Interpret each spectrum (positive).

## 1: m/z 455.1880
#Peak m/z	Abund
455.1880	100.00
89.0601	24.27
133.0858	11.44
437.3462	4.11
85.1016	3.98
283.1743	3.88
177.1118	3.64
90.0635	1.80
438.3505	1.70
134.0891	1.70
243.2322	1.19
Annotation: Tentatively 1,4,7,14,17,20-hexaoxacyclohexacosane-8,13,21,26-tetrone, O=C1CCCCC(=O)OCCOCCOC(=O)CCCCC(=O)OCCOCCO1 (C20H32O10, [M+Na]+). Likely class: Carboxylic acids and derivatives. This ion alone may not settle the call. (p = 0.61). Retention time: 391 s.
Peak assignments: m/z 85.1016 C6H13+; m/z 89.0601 C4H9O2+; m/z 133.0858 C6H13O3+; m/z 177.1118 C8H17O4+; m/z 283.1743 C12H27O7+ (loss of C8H5NaO3); m/z 455.1880 C20H32NaO10+ (precursor)

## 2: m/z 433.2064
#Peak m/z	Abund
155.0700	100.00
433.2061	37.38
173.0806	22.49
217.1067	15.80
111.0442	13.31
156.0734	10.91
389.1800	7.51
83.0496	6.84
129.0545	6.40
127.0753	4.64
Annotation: Tentatively 1,4,7,14,17,20-hexaoxacyclohexacosane-8,13,21,26-tetrone, O=C1CCCCC(=O)OCCOCCOC(=O)CCCCC(=O)OCCOCCO1 (C20H32O10, [M+H]+). Likely class: Carboxylic acids and derivatives. (p = 0.67). Retention time: 396 s.
Peak assignments: m/z 83.0496 C5H7O+; m/z 111.0442 C6H7O2+; m/z 127.0753 C7H11O2+; m/z 129.0545 C6H9O3+; m/z 155.0700 C8H11O3+; m/z 173.0806 C8H13O4+; m/z 217.1067 C10H17O5+; m/z 389.1800 C18H29O9+ (loss of C2H4O); m/z 433.2061 C20H33O10+ (precursor)
Candidates for C20H32O10 [M+H]+, with the chance of each: 1,4,7,14,17,20-hexaoxacyclohexacosane-8,13,21,26-tetrone, O=C1CCCCC(=O)OCCOCCOC(=O)CCCCC(=O)OCCOCCO1 0.67; other 0.33

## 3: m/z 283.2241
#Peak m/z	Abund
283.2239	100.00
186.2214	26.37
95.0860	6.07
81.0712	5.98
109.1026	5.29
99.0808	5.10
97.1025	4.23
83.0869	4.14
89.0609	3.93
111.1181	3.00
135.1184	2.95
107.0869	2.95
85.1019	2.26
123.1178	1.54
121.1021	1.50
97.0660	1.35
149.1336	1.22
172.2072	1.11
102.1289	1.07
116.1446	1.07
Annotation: Ion formula probably C15H32NaO3+. Likely class: Organooxygen compounds. This ion alone may not settle the call. (p = 0.89). Retention time: 394 s.
Peak assignments: m/z 81.0712 C6H9+; m/z 83.0869 C6H11+; m/z 85.1019 C6H13+ (loss of C9H19NaO3); m/z 95.0860 C7H11+ (loss of C8H21NaO3); m/z 97.0660 C6H9O+ (loss of C9H23NaO2); m/z 97.1025 C7H13+ (loss of C8H19NaO3); m/z 99.0808 C6H11O+ (loss of C9H21NaO2); m/z 107.0869 C8H11+ (loss of C7H21NaO3); m/z 109.1026 C8H13+ (loss of C7H19NaO3); m/z 111.1181 C8H15+ (loss of C7H17NaO3); m/z 121.1021 C9H13+ (loss of C6H19NaO3); m/z 123.1178 C9H15+ (loss of C6H17NaO3); m/z 135.1184 C10H15+ (loss of C5H17NaO3); m/z 149.1336 C11H17+ (loss of C4H15NaO3); m/z 283.2239 C15H32NaO3+ (precursor)

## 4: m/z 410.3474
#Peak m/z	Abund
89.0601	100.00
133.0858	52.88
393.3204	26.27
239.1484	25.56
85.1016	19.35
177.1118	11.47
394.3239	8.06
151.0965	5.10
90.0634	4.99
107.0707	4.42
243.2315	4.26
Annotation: Tentatively 2-[2-[2-[2-(2-undecoxyethoxy)ethoxy]ethoxy]ethoxy]ethanol, CCCCCCCCCCCOCCOCCOCCOCCOCCO or a related isomer (C21H44O6, [M+NH4]+). Likely class: Organooxygen compounds. (p = 0.66). Retention time: 392 s.
Peak assignments: m/z 85.1016 C6H13+; m/z 107.0707 C4H11O3+; m/z 151.0965 C6H15O4+; m/z 239.1484 C10H23O6+ (loss of C11H25N); m/z 393.3204 C21H45O6+ (loss of NH3)
Candidates for C21H44O6 [M+NH4]+, with the chance of each: 2-[2-[2-[2-(2-undecoxyethoxy)ethoxy]ethoxy]ethoxy]ethanol, CCCCCCCCCCCOCCOCCOCCOCCOCCO 0.66; CC(C)CCCCCCCCOCCOCCOCCOCCOCCO 0.05; other 0.29

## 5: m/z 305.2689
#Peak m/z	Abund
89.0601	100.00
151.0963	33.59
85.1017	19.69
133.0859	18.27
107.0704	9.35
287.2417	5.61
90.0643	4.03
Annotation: [M+H]+ of C17H36O4; probably 2-[2-(2-undecoxyethoxy)ethoxy]ethanol, CCCCCCCCCCCOCCOCCOCCO or a near isomer. Likely class: Organooxygen compounds. (p = 0.71). Retention time: 394 s.
Peak assignments: m/z 85.1017 C6H13+; m/z 107.0704 C4H11O3+ (loss of C13H26O); m/z 151.0963 C6H15O4+ (loss of C11H22)
Candidates for C17H36O4 [M+H]+, with the chance of each: 2-[2-(2-undecoxyethoxy)ethoxy]ethanol, CCCCCCCCCCCOCCOCCOCCO 0.71; 2-[2-[2-(8-methyldecoxy)ethoxy]ethoxy]ethanol, CCC(C)CCCCCCCOCCOCCOCCO 0.03; other 0.26

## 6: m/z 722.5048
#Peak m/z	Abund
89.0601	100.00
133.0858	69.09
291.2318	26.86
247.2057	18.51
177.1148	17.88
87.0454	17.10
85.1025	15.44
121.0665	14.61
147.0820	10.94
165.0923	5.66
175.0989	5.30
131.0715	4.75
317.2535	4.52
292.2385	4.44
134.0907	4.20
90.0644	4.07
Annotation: Tentatively CCCCCCCCCc1ccc(OCCOCCOCCOCCOCCOCCOCCOCCOCCOCCOCCO)cc1 or a related isomer (C37H68O12, [M+NH4]+). Likely class: Phenol ethers. (p = 0.52). Retention time: 397 s.
Peak assignments: m/z 85.1025 C6H13+; m/z 87.0454 C4H7O2+; m/z 89.0601 C4H9O2+; m/z 121.0665 C8H9O+; m/z 131.0715 C6H11O3+; m/z 133.0858 C6H13O3+; m/z 147.0820 C10H11O+; m/z 165.0923 C10H13O2+; m/z 175.0989 C8H15O4+; m/z 247.2057 C17H27O+; m/z 291.2318 C19H31O2+
Candidates for C37H68O12 [M+NH4]+, with the chance of each: CCCCCCCCCc1ccc(OCCOCCOCCOCCOCCOCCOCCOCCOCCOCCOCCO)cc1 0.37; CCCCCCC(C)(C)c1ccc(OCCOCCOCCOCCOCCOCCOCCOCCOCCOCCOCCO)cc1 0.11; CCC(C)CCC(CC)c1ccc(OCCOCCOCCOCCOCCOCCOCCOCCOCCOCCOCCO)cc1 0.06; other 0.46

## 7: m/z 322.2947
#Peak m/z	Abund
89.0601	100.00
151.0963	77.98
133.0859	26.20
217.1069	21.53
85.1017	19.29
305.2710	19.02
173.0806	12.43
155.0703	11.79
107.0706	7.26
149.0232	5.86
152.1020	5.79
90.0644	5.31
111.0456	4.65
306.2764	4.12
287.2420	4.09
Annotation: Tentatively 2-[2-(2-undecoxyethoxy)ethoxy]ethanol, CCCCCCCCCCCOCCOCCOCCO or a related isomer (C17H36O4, [M+NH4]+). Likely class: Organooxygen compounds. (p = 0.67). Retention time: 395 s.
Peak assignments: m/z 85.1017 C6H13+; m/z 107.0706 C4H11O3+; m/z 151.0963 C6H15O4+ (loss of C11H25N); m/z 305.2710 C17H37O4+ (loss of NH3)
Candidates for C17H36O4 [M+NH4]+, with the chance of each: 2-[2-(2-undecoxyethoxy)ethoxy]ethanol, CCCCCCCCCCCOCCOCCOCCO 0.67; 2-[2-[2-(9-methyldecoxy)ethoxy]ethoxy]ethanol, CC(C)CCCCCCCCOCCOCCOCCO 0.07; other 0.26

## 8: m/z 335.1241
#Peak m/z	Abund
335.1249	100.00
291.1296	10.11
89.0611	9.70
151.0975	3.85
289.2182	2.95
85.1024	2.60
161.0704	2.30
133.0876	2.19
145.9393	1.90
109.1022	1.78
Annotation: Ion formula C19H20NaO4+; adduct and structure open. This ion alone may not settle the call. Retention time: 395 s.

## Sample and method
Organism or sample type: Homo sapiens
Instrument: Q Exactive
Preparation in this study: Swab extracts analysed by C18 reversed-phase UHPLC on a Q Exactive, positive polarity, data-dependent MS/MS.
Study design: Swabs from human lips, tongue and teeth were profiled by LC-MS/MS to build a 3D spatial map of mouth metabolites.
Material: mouth swab
Method: C18 RP-UHPLC, Q Exactive, positive mode
Dataset: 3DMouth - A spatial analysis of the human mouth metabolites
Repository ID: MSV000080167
